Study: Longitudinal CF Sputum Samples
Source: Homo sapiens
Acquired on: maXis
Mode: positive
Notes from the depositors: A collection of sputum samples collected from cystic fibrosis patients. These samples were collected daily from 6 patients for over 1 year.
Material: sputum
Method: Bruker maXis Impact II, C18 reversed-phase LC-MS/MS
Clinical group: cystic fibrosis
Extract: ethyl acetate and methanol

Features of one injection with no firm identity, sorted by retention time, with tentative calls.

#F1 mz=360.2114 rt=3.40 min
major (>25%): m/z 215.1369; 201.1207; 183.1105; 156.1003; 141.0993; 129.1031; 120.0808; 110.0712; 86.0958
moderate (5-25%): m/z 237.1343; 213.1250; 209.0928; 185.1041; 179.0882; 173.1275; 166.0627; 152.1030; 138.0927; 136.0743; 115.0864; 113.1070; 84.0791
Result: Tentative composition C16H30N3O6+. This scan alone may not settle the call.

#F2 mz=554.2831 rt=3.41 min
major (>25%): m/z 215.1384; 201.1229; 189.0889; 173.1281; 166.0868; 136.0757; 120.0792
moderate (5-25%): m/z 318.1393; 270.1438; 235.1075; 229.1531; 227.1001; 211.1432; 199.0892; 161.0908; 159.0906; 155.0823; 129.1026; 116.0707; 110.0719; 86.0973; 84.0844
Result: Likely formula C25H39N5O9 ([M+H]+, ion C25H40N5O9+). Confidence 0.77.
Fragment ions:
- 86.0973 C5H12N+
- 110.0719 C5H8N3+
- 116.0707 C5H10NO2+
- 129.1026 C6H13N2O+
- 136.0757 C8H10NO+
- 159.0906 C10H11N2+
- 166.0868 C9H12NO2+
- 173.1281 C8H17N2O2+
- 189.0889 C10H11N3O+•
- 201.1229 C9H17N2O3+
- 211.1432 C11H19N2O2+
- 215.1384 C10H19N2O3+
- 235.1075 C12H15N2O3+
- 270.1438 C12H20N3O4+
- 318.1393 C11H20N5O6+

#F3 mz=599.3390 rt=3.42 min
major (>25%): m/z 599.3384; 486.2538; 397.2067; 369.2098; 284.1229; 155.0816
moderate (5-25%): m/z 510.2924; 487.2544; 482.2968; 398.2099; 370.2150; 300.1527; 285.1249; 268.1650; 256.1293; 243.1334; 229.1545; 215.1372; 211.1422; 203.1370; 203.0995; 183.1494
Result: Likely formula C27H46N6O9 ([M+H]+, ion C27H47N6O9+). Confidence 0.80.
Fragment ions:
- 155.0816 C7H11N2O2+
- 183.1494 C10H19N2O+
- 211.1422 C9H17N5O+•
- 229.1545 C11H21N2O3+
- 243.1334 C11H19N2O4+
- 256.1293 C11H18N3O4+
- 268.1650 C13H22N3O3+
- 284.1229 C12H18N3O5+
- 397.2067 C18H29N4O6+
- 482.2968 C23H40N5O6+
- 486.2538 C21H36N5O8+
- 510.2924 C24H40N5O7+ (loss of C3H7NO2)
- 599.3384 precursor

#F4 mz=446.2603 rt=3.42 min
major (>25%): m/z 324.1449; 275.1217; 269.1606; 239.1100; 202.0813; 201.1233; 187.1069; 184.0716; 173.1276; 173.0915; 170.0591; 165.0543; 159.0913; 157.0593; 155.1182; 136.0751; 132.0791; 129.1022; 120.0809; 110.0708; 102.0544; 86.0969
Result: Low-mass fragments fit 173.0915 C7H13N2O3+, 159.0913 C10H11N2+, 136.0751 C8H10NO+, 129.1022 C6H13N2O+, 120.0809 C8H10N+, 110.0708 C5H8N3+, 102.0544 C4H8NO2+. Often a marker: 159.0913 (tryptophan immonium), 136.0751 (tyrosine immonium), 120.0809 (phenylalanine immonium); isomers are possible. Formula: undetermined. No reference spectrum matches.

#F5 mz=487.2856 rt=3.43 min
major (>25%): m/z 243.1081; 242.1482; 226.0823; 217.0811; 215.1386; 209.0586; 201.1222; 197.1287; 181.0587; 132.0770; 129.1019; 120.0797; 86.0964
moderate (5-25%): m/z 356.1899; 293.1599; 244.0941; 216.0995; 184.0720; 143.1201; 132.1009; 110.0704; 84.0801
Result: Tentative composition C21H39N6O7+. Confidence 0.69.
Fragment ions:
- 84.0801 C5H10N+
- 86.0964 C5H12N+
- 110.0704 C5H8N3+
- 120.0797 C8H10N+
- 129.1019 C6H13N2O+
- 132.0770 C4H10N3O2+
- 132.1009 C6H14NO2+
- 184.0720 C7H10N3O3+
- 197.1287 C10H17N2O2+
- 201.1222 C9H17N2O3+
- 209.0586 C14H9O2+
- 215.1386 C10H19N2O3+
- 217.0811 C8H13N2O5+
- 226.0823 C9H12N3O4+
- 242.1482 C9H18N6O2+•
- 243.1081 C9H15N4O4+
- 244.0941 C11H16O6+•

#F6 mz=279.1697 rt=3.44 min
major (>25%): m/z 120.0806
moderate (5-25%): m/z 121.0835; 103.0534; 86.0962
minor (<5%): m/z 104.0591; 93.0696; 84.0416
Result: Tentatively 2-[[(2S)-2-amino-3-phenylpropanoyl]amino]hexanoic acid, CCCCC(NC(=O)C(N)Cc1ccccc1)C(=O)O or a related isomer (C15H22N2O3, [M+H]+). Likely class: Carboxylic acids and derivatives. Confidence 0.52.
Fragment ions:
- 86.0962 C5H12N+
- 93.0696 C7H9+
- 103.0534 C8H7+
- 120.0806 C8H10N+

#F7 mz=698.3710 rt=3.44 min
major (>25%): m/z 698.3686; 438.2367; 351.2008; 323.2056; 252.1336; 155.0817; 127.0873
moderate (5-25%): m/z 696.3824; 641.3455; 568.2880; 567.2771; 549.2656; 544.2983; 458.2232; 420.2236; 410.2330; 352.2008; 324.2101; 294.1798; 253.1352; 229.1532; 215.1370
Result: Likely formula C31H51N7O11 ([M+H]+, ion C31H52N7O11+). Confidence 0.73.
Fragment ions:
- 127.0873 C6H11N2O+
- 155.0817 C7H11N2O2+
- 252.1336 C12H18N3O3+
- 294.1798 C15H24N3O3+
- 323.2056 C15H31O7+
- 351.2008 C16H31O8+
- 352.2008 C21H26N3O2+
- 410.2330 C25H32NO4+
- 438.2367 C22H34N2O7+•
- 458.2232 C19H32N5O8+
- 549.2656 C25H37N6O8+
- 568.2880 C28H38N7O6+
- 698.3686 precursor

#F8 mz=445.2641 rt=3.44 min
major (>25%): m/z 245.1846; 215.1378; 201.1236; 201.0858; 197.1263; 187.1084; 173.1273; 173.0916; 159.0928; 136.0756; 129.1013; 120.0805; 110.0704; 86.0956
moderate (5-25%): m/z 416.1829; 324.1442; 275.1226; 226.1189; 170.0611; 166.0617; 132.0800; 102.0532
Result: Likely formula C20H36N4O7 ([M+H]+, ion C20H37N4O7+). This scan alone may not settle the call. Confidence 0.86.
Fragment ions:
- 86.0956 C5H12N+
- 110.0704 C5H8N3+
- 120.0805 C8H10N+
- 129.1013 C6H13N2O+
- 132.0800 C9H10N+
- 136.0756 C8H10NO+
- 166.0617 C7H8N3O2+
- 173.0916 C7H13N2O3+
- 173.1273 C8H17N2O2+
- 201.0858 C8H13N2O4+
- 201.1236 C9H17N2O3+
- 215.1378 C10H19N2O3+
- 226.1189 C10H16N3O3+
- 245.1846 C12H25N2O3+
- 275.1226 C11H19N2O6+

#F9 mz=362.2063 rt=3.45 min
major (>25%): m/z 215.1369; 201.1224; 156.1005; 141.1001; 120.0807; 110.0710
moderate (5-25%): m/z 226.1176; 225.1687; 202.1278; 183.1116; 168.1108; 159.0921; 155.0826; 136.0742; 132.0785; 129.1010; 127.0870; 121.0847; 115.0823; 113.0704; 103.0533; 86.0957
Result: Likely formula C19H27N3O4 ([M+H]+, ion C19H28N3O4+). This scan alone may not settle the call. Confidence 0.76.
Chance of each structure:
- Phe-Pro-Val, CC(C)C(NC(=O)C1CCCN1C(=O)C(N)Cc1ccccc1)C(=O)O as [M+H]+ 0.25
- Phe-Ile-Thr, CCC(C)C(NC(=O)C(N)Cc1ccccc1)C(=O)NC(C(=O)O)C(C)O as [M+H-H2O]+ 0.04
- none of these 0.71
Fragment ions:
- 86.0957 C5H12N+
- 103.0533 C8H7+
- 110.0710 C5H8N3+
- 113.0704 C5H9N2O+
- 120.0807 C8H10N+
- 127.0870 C6H11N2O+
- 129.1010 C6H13N2O+
- 159.0921 C10H11N2+
- 183.1116 C9H15N2O2+
- 201.1224 C9H17N2O3+
- 226.1176 C10H16N3O3+

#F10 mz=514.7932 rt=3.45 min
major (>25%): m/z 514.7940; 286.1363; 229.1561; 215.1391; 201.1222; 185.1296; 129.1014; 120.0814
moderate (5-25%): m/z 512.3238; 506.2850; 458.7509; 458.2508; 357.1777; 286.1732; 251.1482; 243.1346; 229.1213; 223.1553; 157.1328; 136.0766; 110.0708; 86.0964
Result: Low-mass fragments fit 110.0708 C5H8N3+, 86.0964 C5H12N+. Often a marker: 110.0708 (histidine immonium), 86.0964 (leucine or isoleucine immonium); isomers are possible. Formula: undetermined. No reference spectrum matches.

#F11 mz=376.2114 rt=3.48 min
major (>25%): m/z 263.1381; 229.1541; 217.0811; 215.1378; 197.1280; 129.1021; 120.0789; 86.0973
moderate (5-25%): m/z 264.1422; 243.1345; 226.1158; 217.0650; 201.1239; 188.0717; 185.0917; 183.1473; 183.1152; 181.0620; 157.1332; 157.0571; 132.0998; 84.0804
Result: Low-mass fragments fit 157.1332 C8H17N2O+, 129.1021 C6H13N2O+, 84.0804 C5H10N+. Often a marker: 84.0804 (lysine or pipecolate immonium); isomers are possible. Formula: undetermined. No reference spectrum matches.

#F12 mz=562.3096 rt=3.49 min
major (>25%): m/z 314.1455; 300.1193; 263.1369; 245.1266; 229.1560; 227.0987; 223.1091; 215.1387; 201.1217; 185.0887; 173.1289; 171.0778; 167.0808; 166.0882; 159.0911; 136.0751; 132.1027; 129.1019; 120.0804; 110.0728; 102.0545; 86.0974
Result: Low-mass fragments fit 159.0911 C10H11N2+, 136.0751 C8H10NO+, 129.1019 C6H13N2O+, 120.0804 C8H10N+, 102.0545 C4H8NO2+. Often a marker: 159.0911 (tryptophan immonium), 136.0751 (tyrosine immonium), 120.0804 (phenylalanine immonium); isomers are possible. Formula: undetermined. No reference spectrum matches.

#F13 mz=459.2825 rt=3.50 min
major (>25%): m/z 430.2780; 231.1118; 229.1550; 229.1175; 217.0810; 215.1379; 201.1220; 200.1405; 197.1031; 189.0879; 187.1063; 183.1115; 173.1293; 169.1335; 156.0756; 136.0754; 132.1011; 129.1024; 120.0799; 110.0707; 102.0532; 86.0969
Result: Low-mass fragments fit 169.1335 C9H17N2O+, 136.0754 C8H10NO+, 129.1024 C6H13N2O+, 110.0707 C5H8N3+. Often a marker: 136.0754 (tyrosine immonium), 110.0707 (histidine immonium); isomers are possible. Formula: undetermined. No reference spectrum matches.

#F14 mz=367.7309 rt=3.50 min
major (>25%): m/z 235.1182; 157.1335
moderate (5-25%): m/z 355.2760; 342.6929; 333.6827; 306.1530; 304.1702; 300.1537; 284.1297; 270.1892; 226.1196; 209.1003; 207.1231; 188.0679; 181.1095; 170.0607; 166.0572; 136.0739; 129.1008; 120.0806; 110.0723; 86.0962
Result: Low-mass fragments fit 157.1335 C8H17N2O+, 120.0806 C8H10N+, 86.0962 C5H12N+. Often a marker: 120.0806 (phenylalanine immonium), 86.0962 (leucine or isoleucine immonium); isomers are possible. Formula: undetermined. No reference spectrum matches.

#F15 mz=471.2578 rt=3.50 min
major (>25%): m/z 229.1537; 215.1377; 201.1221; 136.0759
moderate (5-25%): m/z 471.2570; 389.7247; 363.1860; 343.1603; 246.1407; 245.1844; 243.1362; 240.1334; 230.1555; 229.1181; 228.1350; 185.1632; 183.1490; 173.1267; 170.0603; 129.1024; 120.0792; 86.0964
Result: Low-mass fragments fit 136.0759 C8H10NO+, 129.1024 C6H13N2O+, 86.0964 C5H12N+. Often a marker: 136.0759 (tyrosine immonium), 86.0964 (leucine or isoleucine immonium); isomers are possible. Formula: undetermined. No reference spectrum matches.

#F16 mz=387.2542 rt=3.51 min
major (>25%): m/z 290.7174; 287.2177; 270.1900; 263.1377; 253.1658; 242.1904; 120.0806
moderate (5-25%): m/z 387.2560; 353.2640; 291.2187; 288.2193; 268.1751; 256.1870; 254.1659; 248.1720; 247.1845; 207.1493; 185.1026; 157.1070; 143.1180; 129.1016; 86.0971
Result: Low-mass fragments fit 143.1180 C7H15N2O+, 120.0806 C8H10N+. Often a marker: 120.0806 (phenylalanine immonium); isomers are possible. Formula: undetermined. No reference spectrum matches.

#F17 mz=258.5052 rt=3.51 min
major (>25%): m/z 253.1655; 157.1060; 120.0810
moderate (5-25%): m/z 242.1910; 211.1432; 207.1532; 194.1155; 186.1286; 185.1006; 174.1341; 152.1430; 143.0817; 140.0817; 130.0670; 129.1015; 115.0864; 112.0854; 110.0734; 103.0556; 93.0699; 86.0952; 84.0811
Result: Formula: undetermined. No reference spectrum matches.

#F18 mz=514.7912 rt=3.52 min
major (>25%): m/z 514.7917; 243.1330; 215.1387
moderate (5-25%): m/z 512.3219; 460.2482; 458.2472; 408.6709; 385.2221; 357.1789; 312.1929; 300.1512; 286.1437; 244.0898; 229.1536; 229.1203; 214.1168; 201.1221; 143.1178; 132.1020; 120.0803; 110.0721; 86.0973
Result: Low-mass fragments fit 143.1178 C7H15N2O+, 132.1020 C6H14NO2+, 120.0803 C8H10N+. Formula: undetermined. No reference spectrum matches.

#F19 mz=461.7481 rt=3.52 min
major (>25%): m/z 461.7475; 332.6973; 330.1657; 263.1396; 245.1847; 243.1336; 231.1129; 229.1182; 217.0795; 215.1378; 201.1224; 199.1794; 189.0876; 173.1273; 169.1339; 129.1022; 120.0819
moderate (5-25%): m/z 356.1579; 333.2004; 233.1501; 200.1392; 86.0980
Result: Low-mass fragments fit 169.1339 C9H17N2O+, 129.1022 C6H13N2O+. Formula: undetermined. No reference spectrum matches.

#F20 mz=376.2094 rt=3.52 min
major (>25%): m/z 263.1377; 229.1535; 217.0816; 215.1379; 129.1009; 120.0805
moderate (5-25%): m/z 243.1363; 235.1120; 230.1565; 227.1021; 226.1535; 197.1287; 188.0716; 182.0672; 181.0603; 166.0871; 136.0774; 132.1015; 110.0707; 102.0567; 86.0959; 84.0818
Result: Low-mass fragments fit 132.1015 C6H14NO2+, 120.0805 C8H10N+, 110.0707 C5H8N3+, 86.0959 C5H12N+. Often a marker: 120.0805 (phenylalanine immonium), 86.0959 (leucine or isoleucine immonium); isomers are possible. Formula: undetermined. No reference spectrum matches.

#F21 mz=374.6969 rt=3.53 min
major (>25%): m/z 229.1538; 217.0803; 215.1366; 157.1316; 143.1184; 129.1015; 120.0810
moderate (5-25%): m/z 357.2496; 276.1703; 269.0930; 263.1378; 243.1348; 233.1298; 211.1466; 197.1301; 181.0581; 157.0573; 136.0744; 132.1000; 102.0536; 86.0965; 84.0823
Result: Low-mass fragments fit 120.0810 C8H10N+, 86.0965 C5H12N+. Often a marker: 120.0810 (phenylalanine immonium), 86.0965 (leucine or isoleucine immonium); isomers are possible. Formula: undetermined. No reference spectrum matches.

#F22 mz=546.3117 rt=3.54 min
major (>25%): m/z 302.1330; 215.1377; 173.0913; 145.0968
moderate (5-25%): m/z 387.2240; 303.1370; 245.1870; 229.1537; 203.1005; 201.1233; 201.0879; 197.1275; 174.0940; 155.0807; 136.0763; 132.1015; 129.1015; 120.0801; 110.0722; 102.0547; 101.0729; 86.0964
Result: Tentative composition C24H44N5O9+. Confidence 0.65.
Fragment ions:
- 86.0964 C5H12N+
- 102.0547 C4H8NO2+
- 120.0801 C8H10N+
- 129.1015 C6H13N2O+
- 132.1015 C6H14NO2+
- 136.0763 C8H10NO+
- 145.0968 C6H13N2O2+
- 155.0807 C7H11N2O2+
- 173.0913 C7H13N2O3+
- 197.1275 C10H17N2O2+
- 201.1233 C9H17N2O3+
- 229.1537 C11H21N2O3+
- 387.2240 C17H31N4O6+
